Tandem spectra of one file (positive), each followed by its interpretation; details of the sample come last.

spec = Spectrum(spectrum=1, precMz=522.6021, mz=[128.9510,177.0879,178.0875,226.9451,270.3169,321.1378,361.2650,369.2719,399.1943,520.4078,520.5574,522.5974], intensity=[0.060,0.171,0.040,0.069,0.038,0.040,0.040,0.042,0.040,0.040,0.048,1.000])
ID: Ion formula probably C36H76N+. A better scan would help confirm this. RT = 2292 s

spec = Spectrum(spectrum=2, precMz=701.4166, mz=[158.9633,223.0623,226.9525,315.1074,355.0736,356.0702,362.9284,371.1056,409.2947,410.2969,503.2508,555.3521,556.3569,701.4111], intensity=[0.042,0.071,0.210,0.125,0.122,0.053,0.074,0.077,0.324,0.066,0.143,0.112,0.054,1.000], ann=["","C11H11O5+","","","","","","","","","","","","precursor"])
ID: Ion formula probably C34H62NaO13+. (p = 0.68). RT = 2293 s.
Ranked candidates for C34H62O13 [M+Na]+: CCCCCCCCCC(CC(=O)O)OC(=O)CC(CCCCCCC)OC1OC(C)C(O)C(O)C1OC1OC(C)C(O)C(O)C1O, p=15% | CCCCCCCCCC(CC(=O)OC(CCCCCCC)CC(=O)O)OC1OC(C)C(O)C(O)C1OC1OC(C)C(O)C(O)C1O, p=4% | none of these, p=81%

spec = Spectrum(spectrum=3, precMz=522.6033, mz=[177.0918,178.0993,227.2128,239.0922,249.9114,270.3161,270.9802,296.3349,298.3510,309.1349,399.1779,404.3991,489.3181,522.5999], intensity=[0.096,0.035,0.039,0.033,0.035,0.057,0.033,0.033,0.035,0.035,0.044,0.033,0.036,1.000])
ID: Ion formula probably C36H76N+. A better scan would help confirm this. RT = 2293 s

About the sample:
Species: Pseudomonas aeruginosa
MS platform: maXis
Preparation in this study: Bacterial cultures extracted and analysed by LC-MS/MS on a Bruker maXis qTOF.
Treatment: phenazine-1-carboxylic acid
Strain: PAO1 phzF2 transposon mutant
Genotype: phzF2 transposon insertion mutant
Project: Paeruginosa PAO1 - PhzF2 metabolomics
MassIVE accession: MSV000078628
